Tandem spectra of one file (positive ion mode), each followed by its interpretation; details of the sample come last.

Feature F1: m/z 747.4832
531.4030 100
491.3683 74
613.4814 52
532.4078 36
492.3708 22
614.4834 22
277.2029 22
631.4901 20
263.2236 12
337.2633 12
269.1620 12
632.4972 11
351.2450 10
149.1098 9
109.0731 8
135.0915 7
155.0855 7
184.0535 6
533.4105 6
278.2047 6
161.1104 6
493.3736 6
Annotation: Fragments with one fitting formula: 155.0855 C12H11+, 135.0915 C8H11N2+. Observed at 5.8 min.

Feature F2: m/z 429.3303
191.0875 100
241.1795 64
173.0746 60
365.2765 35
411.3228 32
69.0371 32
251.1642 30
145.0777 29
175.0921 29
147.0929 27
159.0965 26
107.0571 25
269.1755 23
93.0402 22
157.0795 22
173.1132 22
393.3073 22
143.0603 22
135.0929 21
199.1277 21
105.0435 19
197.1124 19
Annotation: Losses from the precursor: 2 H2O to 393.3073. Fragments with one fitting formula: 143.0603 C9H7N2+. Observed at 6.1 min.

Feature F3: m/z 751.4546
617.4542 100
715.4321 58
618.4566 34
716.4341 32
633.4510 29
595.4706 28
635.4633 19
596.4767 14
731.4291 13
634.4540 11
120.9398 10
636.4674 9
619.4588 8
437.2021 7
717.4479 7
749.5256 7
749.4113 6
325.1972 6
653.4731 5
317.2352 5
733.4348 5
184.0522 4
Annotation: Best ion formula, uncertain: C39H69NaO10P+. This ion alone may not settle the call. Observed at 6.0 min.
Annotated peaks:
  653.4731 = C39H66NaO6+ (H3PO4 lost)
  633.4510 = C34H66O8P+
  595.4706 = C37H64NaO4+
  325.1972 = C16H30NaO5+

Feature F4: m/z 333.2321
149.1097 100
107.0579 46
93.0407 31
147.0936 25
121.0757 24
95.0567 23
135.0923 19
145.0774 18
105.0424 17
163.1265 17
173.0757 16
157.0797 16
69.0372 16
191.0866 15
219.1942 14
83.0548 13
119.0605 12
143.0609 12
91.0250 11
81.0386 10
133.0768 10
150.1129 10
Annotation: Fragments with one fitting formula: 143.0609 C9H7N2+, 121.0757 C7H9N2+, 119.0605 C7H7N2+. Observed at 5.7 min.

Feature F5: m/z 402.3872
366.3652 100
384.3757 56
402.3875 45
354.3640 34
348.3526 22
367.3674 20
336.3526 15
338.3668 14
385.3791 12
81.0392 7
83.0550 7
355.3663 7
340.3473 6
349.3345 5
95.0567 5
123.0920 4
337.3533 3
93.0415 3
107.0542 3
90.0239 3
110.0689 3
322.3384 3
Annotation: Losses from the precursor: H2O to 384.3757, 2 H2O to 366.3652. Observed at 6.0 min.

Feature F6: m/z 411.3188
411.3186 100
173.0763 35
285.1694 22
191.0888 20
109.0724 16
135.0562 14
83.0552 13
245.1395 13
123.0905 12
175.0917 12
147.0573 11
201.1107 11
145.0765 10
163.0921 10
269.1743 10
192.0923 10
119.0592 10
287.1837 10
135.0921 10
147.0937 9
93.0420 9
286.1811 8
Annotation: Fragments with one fitting formula: 145.0765 C9H9N2+, 135.0921 C8H11N2+. Observed at 6.5 min.

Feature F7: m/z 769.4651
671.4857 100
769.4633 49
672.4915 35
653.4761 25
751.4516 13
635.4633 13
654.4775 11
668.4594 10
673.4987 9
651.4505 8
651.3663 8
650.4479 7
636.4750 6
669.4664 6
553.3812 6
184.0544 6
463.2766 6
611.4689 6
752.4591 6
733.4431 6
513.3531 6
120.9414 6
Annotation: Losses from the precursor: H2O to 751.4516, H3PO4 to 671.4857. Observed at 5.8 min.

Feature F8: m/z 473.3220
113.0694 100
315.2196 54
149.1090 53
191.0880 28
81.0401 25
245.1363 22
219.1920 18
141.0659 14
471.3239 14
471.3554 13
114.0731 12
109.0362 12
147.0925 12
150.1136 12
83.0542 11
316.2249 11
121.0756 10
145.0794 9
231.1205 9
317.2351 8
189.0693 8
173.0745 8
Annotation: Fragments with one fitting formula: 141.0659 C6H9N2O2+, 121.0756 C7H9N2+. Observed at 6.4 min.

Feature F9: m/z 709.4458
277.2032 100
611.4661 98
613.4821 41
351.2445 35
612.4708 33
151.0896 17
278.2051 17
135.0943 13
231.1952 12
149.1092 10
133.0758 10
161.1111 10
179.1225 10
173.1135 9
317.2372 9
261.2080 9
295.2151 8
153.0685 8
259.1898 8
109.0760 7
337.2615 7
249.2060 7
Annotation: Losses from the precursor: H3PO4 to 611.4661. Fragments with one fitting formula: 133.0758 C8H9N2+, 109.0760 C6H9N2+. Observed at 6.1 min.

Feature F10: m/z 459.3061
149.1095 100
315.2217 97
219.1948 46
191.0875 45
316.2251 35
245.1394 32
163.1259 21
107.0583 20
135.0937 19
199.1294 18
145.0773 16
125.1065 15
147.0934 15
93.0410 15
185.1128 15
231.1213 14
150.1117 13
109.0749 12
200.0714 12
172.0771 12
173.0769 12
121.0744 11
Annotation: Fragments with one fitting formula: 125.1065 C7H13N2+. Observed at 6.0 min.

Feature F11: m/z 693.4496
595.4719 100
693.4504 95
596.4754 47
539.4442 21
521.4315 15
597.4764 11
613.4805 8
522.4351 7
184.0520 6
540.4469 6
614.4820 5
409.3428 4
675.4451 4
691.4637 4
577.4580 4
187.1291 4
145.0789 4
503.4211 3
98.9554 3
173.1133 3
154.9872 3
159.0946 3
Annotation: Likely formula C39H65O8P ([M+H]+, ion C39H66O8P+). A better scan would help confirm this. Observed at 6.0 min.
Annotated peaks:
  693.4504 = C39H66O8P+ (precursor)
  613.4805 = C39H65O5+ (HPO3 lost)
  595.4719 = C39H63O4+ (H3PO4 lost)
  409.3428 = C22H50O4P+

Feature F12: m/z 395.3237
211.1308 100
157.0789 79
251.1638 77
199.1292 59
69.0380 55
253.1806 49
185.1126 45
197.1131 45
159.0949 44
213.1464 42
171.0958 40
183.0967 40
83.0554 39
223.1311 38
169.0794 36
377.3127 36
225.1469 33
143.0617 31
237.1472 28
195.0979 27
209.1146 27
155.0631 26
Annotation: Losses from the precursor: H2O to 377.3127. Observed at 5.9 min.

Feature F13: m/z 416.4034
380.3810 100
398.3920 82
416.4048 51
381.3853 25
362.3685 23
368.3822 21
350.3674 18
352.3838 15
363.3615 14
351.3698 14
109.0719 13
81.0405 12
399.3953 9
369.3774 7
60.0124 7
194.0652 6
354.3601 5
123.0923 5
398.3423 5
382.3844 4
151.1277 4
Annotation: Losses from the precursor: H2O to 398.3920, 2 H2O to 380.3810. Observed at 6.3 min.

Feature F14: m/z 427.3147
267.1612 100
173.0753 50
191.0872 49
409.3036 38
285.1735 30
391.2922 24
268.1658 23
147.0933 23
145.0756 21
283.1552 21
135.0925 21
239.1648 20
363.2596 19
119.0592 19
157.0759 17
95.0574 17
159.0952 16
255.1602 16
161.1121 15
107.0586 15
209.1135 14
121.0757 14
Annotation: Losses from the precursor: H2O to 409.3036, 2 H2O to 391.2922. Fragments with one fitting formula: 157.0759 C10H9N2+, 145.0756 C9H9N2+, 121.0757 C7H9N2+. Observed at 5.8 min.

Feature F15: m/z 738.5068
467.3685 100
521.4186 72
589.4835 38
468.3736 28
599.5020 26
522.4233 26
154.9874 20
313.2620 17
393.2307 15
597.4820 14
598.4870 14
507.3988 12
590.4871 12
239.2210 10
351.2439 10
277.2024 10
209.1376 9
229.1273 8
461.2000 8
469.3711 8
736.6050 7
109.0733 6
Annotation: Likely the lipid PE 36:5 (C41H72NO8P, [M+H]+). Observed at 6.5 min.
Annotated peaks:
  599.5020 = C39H67O4+
  589.4835 = C37H65O5+
  521.4186 = C32H57O5+
  507.3988 = C31H56O3P+
  393.2307 = C25H31NO3+•
  277.2024 = C14H29O5+
  209.1376 = C9H21O5+

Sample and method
Organism or sample type: Ramaria leptoformosa
Acquired on: impact HD
Run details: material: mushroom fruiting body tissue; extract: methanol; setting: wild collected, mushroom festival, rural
Title: Mount Pisgah Mushrooms 2019 Samples
MassIVE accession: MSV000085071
